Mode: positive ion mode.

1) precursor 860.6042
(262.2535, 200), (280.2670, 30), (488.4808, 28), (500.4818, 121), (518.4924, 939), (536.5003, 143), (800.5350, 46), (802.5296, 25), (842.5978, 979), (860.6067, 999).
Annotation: Tentatively the lipid Hex2Cer 34:2;O2 (C46H85NO13, [M+H]+). Estimated probability 0.82. tR 5.4 min.
Fragment ions: 860.6067 C46H86NO13+ precursor; 842.5978 C46H84NO12+ loss of H2O; 518.4924 C34H64NO2+; 500.4818 C34H62NO+; 262.2535 C18H32N+

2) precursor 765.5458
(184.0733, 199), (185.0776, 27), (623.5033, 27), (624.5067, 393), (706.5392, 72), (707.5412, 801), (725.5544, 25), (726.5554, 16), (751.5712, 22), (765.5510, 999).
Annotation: Ion formula probably C40H79NO10P+. What was isolated is the M+1 isotope of that ion. tR 6.1 min.

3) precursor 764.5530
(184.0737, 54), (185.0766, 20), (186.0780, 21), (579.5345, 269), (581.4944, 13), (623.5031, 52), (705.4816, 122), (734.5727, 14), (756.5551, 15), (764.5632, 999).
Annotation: Probably PC O-34:3, C42H80NO7P, as [M+Na]+. This ion alone may not settle the call. Estimated probability 0.88. tR 6.7 min.
Fragment ions: 764.5632 C42H80NNaO7P+ precursor; 705.4816 C39H71NaO7P+ loss of C3H9N

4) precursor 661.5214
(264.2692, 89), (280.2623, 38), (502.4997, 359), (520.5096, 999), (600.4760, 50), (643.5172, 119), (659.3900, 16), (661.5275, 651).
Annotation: Probably PE-Cer 34:1;O2, C36H73N2O6P, as [M+H]+. Estimated probability 0.73. tR 6.0 min.
Fragment ions: 661.5275 C36H74N2O6P+ precursor; 643.5172 C36H72N2O5P+ loss of H2O; 600.4760 C34H67NO5P+ loss of C2H7NO; 520.5096 C34H66NO2+; 502.4997 C34H64NO+; 264.2692 C18H34N+

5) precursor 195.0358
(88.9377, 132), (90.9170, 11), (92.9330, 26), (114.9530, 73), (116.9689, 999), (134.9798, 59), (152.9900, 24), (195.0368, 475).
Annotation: Likely inorganic or metal-containing ion. Estimated probability 0.80. tR 5.6 min.

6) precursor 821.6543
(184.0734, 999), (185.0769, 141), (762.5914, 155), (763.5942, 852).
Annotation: Probably SM 43:5;O2, C48H89N2O6P, as [M+H]+. Estimated probability 0.74. tR 6.9 min.
Fragment ions: 762.5914 C46H83O6P+•; 184.0734 C5H15NO4P+

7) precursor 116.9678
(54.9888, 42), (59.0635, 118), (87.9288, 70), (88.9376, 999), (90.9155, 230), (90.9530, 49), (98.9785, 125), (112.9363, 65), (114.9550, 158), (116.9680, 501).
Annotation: Likely inorganic or metal-containing ion. Estimated probability 0.80. tR 5.6 min.

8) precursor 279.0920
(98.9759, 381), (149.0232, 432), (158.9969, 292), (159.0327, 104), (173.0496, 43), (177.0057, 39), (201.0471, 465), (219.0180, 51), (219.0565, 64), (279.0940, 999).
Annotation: [M+H]+ of C18H15OP: Triphenylphosphine oxide, O=P(c1ccccc1)(c1ccccc1)c1ccccc1, or an isomer much like it. tR 5.1 min.

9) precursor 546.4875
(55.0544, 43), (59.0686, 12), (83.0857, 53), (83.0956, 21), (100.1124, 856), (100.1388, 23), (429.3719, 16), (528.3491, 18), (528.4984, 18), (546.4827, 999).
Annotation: Formula candidates: C35H64NO3+ 0.75. If right, neutral C35H63NO3, [M+H]+. If C35H64NO3+: fragment formulas: 100.1124 C6H14N+, 83.0857 C6H11+, 55.0544 C4H7+. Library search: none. tR 5.6 min.

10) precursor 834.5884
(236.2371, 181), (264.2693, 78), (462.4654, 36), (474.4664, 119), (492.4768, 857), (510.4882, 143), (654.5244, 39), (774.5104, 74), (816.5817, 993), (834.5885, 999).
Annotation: Tentatively the lipid Hex2Cer 32:1;O2 (C44H83NO13, [M+H]+). Estimated probability 0.57. tR 5.2 min.
Fragment ions: 834.5885 C44H84NO13+ precursor; 816.5817 C44H82NO12+ loss of H2O; 510.4882 C32H64NO3+; 492.4768 C32H62NO2+; 474.4664 C32H60NO+; 264.2693 C18H34N+; 236.2371 C16H30N+

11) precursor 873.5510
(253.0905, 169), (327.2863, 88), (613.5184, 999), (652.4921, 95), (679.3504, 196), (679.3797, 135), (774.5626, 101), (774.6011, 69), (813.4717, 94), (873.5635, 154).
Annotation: Probably PI 37:4, C46H81O13P, as [M+H]+. A better scan would help confirm this. Estimated probability 0.88. tR 5.6 min.
Fragment ions: 774.5626 C46H78O9+•; 679.3797 C33H60O12P+; 679.3504 C32H56O13P+; 613.5184 C40H69O4+; 253.0905 C9H17O8+

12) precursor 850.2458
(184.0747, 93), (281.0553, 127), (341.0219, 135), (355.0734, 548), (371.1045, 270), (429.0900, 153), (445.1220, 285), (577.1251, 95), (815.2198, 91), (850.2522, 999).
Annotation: Likely siloxane background ion. Estimated probability 0.95. tR 6.3 min.

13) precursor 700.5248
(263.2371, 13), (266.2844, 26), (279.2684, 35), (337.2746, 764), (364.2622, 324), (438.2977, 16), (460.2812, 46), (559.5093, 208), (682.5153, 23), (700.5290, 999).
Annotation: Tentatively the lipid PE O-34:3 (C39H74NO7P, [M+H]+). Estimated probability 0.58. tR 6.8 min.
Fragment ions: 700.5290 C39H75NO7P+ precursor; 559.5093 C37H67O3+; 460.2812 C23H43NO6P+; 337.2746 C21H37O3+; 279.2684 C19H35O+

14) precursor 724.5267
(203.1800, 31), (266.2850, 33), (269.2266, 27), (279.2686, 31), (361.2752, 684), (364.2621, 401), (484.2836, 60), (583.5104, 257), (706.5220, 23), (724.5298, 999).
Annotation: Tentatively the lipid PE O-36:5 (C41H74NO7P, [M+H]+). Estimated probability 0.59. tR 6.7 min.
Fragment ions: 724.5298 C41H75NO7P+ precursor; 583.5104 C39H67O3+; 484.2836 C25H43NO6P+; 361.2752 C23H37O3+; 279.2686 C19H35O+; 266.2850 C18H36N+; 203.1800 C15H23+

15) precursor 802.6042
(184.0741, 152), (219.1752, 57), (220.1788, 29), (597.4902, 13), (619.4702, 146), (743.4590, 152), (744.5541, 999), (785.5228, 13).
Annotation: Ion formula probably C43H85N3O8P+. This ion alone may not settle the call. Estimated probability 0.60. tR 6.1 min.
Fragment ions: 744.5541 C41H79NO8P+ loss of C2H6N2; 619.4702 C34H68O7P+; 219.1752 C15H23O+; 184.0741 C5H15NO4P+

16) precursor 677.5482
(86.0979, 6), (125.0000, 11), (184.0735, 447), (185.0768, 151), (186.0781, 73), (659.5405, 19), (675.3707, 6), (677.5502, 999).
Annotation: Probably SM 32:1;O2, C37H75N2O6P, as [M+H]+. What was isolated is the M+2 isotope of that ion. Estimated probability 0.87. tR 5.2 min.

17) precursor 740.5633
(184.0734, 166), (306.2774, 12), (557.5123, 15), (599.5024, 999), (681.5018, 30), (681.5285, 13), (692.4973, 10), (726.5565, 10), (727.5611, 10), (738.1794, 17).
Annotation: Ion formula probably C42H79NO7P+. A better scan would help confirm this. Estimated probability 0.55. tR 6.1 min.
Fragment ions: 599.5024 C39H67O4+; 184.0734 C5H15NO4P+

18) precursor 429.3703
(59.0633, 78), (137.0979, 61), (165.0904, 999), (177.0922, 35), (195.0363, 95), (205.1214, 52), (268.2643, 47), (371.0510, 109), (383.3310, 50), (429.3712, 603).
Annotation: Composition C29H49O2+; not identified further. A better scan would help confirm this. Estimated probability 0.95. tR 5.2 min.
Fragment ions: 429.3712 C29H49O2+ precursor; 383.3310 C27H43O+ loss of C2H6O; 205.1214 C13H17O2+; 165.0904 C10H13O2+

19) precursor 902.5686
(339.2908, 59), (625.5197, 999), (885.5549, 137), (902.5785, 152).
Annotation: Likely formula C47H81O13P ([M+NH4]+, ion C47H85NO13P+). Likely class: Glycerophospholipids. Estimated probability 0.82. tR 5.4 min.
Fragment ions: 902.5785 C47H85NO13P+ precursor; 885.5549 C47H82O13P+ loss of NH3; 339.2908 C21H39O3+

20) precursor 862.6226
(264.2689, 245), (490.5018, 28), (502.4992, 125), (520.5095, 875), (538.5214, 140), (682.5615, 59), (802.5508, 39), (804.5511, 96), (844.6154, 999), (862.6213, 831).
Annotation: Tentatively the lipid Hex2Cer 34:1;O2 (C46H87NO13, [M+H]+). Estimated probability 0.67. tR 6.0 min.
Fragment ions: 862.6213 C46H88NO13+ precursor; 844.6154 C46H86NO12+ loss of H2O; 804.5511 C42H78NO13+ loss of C4H10; 682.5615 C40H76NO7+; 538.5214 C34H68NO3+; 520.5095 C34H66NO2+; 502.4992 C34H64NO+; 264.2689 C18H34N+

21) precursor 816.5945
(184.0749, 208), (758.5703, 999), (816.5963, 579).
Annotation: Ion formula probably C48H83NO7P+. A better scan would help confirm this. Some main peaks are unassigned, so the spectrum may be mixed. tR 6.7 min.

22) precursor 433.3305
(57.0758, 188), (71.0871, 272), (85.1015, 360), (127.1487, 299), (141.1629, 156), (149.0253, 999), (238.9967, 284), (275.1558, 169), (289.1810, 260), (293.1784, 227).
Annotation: Small ions: 141.1629 C10H21+, 127.1487 C9H19+, 85.1015 C6H13+. No formula scored well. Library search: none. tR 5.2 min.

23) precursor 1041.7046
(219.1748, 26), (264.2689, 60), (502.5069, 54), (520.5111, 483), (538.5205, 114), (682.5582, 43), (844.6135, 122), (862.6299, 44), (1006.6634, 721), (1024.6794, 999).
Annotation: Likely formula C52H97NO18 ([M+NH4]+, ion C52H101N2O18+). Likely class: Sphingolipids. Estimated probability 0.98. tR 5.8 min.
Possible structures for C52H97NO18 [M+NH4]+ (probability): CCCCCCCCCCCCCC=CC(O)C(COC1OC(CO)C(OC2OC(CO)C(OC3OC(CO)C(O)C(O)C3O)C(O)C2O)C(O)C1O)NC(=O)CCCCCCCCCCCCCCC (0.30); iGb3Cer d18:0/16:1, CCCCCCCCCC=CCCCCC(=O)NC(COC1OC(CO)C(OC2OC(CO)C(O)C(OC3OC(CO)C(O)C(O)C3O)C2O)C(O)C1O)C(O)CCCCCCCCCCCCCCC (0.09); CCCCCCCCCCCCCC=CC(O)C(COC1OC(COC2OC(COC3OC(CO)C(O)C(O)C3O)C(O)C(O)C2O)C(O)C(O)C1O)NC(=O)CCCCCCCCCCCCCCC (0.06); CCCCCCCCCCC=CCCCCCCCCCCCC(=O)NC(COC1OC(CO)C(OC2OC(CO)C(OC3OC(CO)C(O)C(O)C3O)C(O)C2O)C(O)C1O)C(O)CCCCCCC (0.03); not listed (0.52)
Fragment ions: 1024.6794 C52H98NO18+ loss of NH3; 1006.6634 C52H96NO17+ loss of H2O + NH3; 862.6299 C46H88NO13+; 844.6135 C46H86NO12+; 682.5582 C40H76NO7+; 264.2689 C18H34N+

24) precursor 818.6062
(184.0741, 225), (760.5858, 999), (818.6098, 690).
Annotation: Composition C48H85NO7P+; not identified further. A better scan would help confirm this. Some main peaks are unassigned, so the spectrum may be mixed. tR 6.7 min.

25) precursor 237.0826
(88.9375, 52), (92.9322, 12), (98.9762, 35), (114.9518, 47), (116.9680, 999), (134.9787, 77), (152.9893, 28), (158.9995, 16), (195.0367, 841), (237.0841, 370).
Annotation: Likely calcium adduct ion: CaC8H21O3S+. Estimated probability 0.93. tR 5.1 min.

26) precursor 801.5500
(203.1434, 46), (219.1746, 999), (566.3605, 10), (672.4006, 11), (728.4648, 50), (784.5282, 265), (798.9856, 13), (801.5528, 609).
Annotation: [M+NH4]+ of C48H69N3O6; best candidate, uncertain: Irganox 3114, CC(C)(C)c1cc(Cn2c(=O)n(Cc3cc(C(C)(C)C)c(O)c(C(C)(C)C)c3)c(=O)n(Cc3cc(C(C)(C)C)c(O)c(C(C)(C)C)c3)c2=O)cc(C(C)(C)C)c1O. Estimated probability 0.66. tR 5.7 min.
Possible structures for C48H69N3O6 [M+NH4]+ (probability): Irganox 3114, CC(C)(C)c1cc(Cn2c(=O)n(Cc3cc(C(C)(C)C)c(O)c(C(C)(C)C)c3)c(=O)n(Cc3cc(C(C)(C)C)c(O)c(C(C)(C)C)c3)c2=O)cc(C(C)(C)C)c1O (0.66); not listed (0.34)
Fragment ions: 801.5528 C48H73N4O6+ precursor; 784.5282 C48H70N3O6+ loss of NH3; 728.4648 C44H62N3O6+ loss of C4H11N; 219.1746 C15H23O+; 203.1434 C14H19O+

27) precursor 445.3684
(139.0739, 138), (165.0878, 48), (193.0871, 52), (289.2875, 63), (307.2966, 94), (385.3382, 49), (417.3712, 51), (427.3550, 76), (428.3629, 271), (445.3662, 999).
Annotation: Composition C29H49O3+; not identified further. A better scan would help confirm this. Estimated probability 0.96. tR 5.6 min.
Possible structures for C29H48O3 [M+H]+ (probability): CC(=CCC1=C(C)C(=O)C2(C)OC2(C)C1=O)CCCC(C)CCCC(C)CCCC(C)C (0.07); Cc1c(C)c2c(c(C=O)c1O)CCC(C)(CCCC(C)CCCC(C)CCCC(C)C)O2 (0.03); not listed (0.90)
Fragment ions: 445.3662 C29H49O3+ precursor; 428.3629 C29H48O2+•; 427.3550 C29H47O2+ loss of H2O; 417.3712 C28H49O2+ loss of CO; 289.2875 C21H37+; 193.0871 C11H13O3+

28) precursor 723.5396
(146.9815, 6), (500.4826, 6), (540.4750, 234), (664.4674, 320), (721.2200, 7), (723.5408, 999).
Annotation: Tentatively the lipid SM 34:2;O2 (C39H77N2O6P, [M+Na]+). Estimated probability 0.56. tR 5.4 min.
Fragment ions: 723.5408 C39H77N2NaO6P+ precursor; 664.4674 C36H68NNaO6P+ loss of C3H9N

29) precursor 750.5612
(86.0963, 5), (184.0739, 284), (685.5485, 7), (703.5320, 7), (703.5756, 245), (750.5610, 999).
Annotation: Ion formula probably C40H81NO9P+. Likely class: Glycerophospholipids. Estimated probability 0.90. tR 5.9 min.
Possible structures (probability): CCCCCCCCCCCCCCCC(=O)OC(C(=O)CCCCCCCCCCCCCCC)C(COP(=O)(O)OCC[N+](C)(C)C)OO as [M]+ (0.22); CCCCCCCCCCCCCCCC(=O)OC(C(=O)CCCCCCCCCCCCCCC)C(COP(=O)([O-])OCC[N+](C)(C)C)OO as [M+H]+ (0.05); not listed (0.73)
Fragment ions: 750.5610 C40H81NO9P+ precursor; 184.0739 C5H15NO4P+

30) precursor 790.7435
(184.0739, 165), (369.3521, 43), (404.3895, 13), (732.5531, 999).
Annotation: Ion formula probably C54H96NO2+. Some main peaks are unassigned, so the spectrum may be mixed. tR 6.2 min.

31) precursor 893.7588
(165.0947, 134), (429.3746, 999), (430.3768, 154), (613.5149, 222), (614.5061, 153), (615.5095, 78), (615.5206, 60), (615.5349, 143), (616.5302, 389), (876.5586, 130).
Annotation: Ion formula probably C58H101O6+. tR 5.6 min.

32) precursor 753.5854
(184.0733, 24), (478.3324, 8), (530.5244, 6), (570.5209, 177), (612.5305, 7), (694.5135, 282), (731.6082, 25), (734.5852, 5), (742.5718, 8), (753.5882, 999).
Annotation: Probably SM 36:1;O2, C41H83N2O6P, as [M+Na]+. Estimated probability 0.89. tR 6.7 min.
Fragment ions: 753.5882 C41H83N2NaO6P+ precursor; 694.5135 C38H74NNaO6P+ loss of C3H9N

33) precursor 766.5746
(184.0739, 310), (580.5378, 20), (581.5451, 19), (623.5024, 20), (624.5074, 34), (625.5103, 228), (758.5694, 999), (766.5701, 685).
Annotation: Composition C44H81NO7P+; not identified further. tR 6.3 min.

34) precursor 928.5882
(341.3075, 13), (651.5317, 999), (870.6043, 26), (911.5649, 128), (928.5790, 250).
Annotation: Tentatively the lipid PI 40:6 (C49H83O13P, [M+NH4]+). Estimated probability 0.58. tR 5.9 min.
Fragment ions: 911.5649 C49H84O13P+ loss of NH3

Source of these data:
Sample origin: Homo sapiens
Study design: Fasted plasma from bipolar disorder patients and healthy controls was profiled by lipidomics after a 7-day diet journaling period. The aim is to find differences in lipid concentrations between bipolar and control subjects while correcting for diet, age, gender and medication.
Material: fasted plasma
Clinical group: bipolar disorder (type I)
Method: positive mode QTOF
Data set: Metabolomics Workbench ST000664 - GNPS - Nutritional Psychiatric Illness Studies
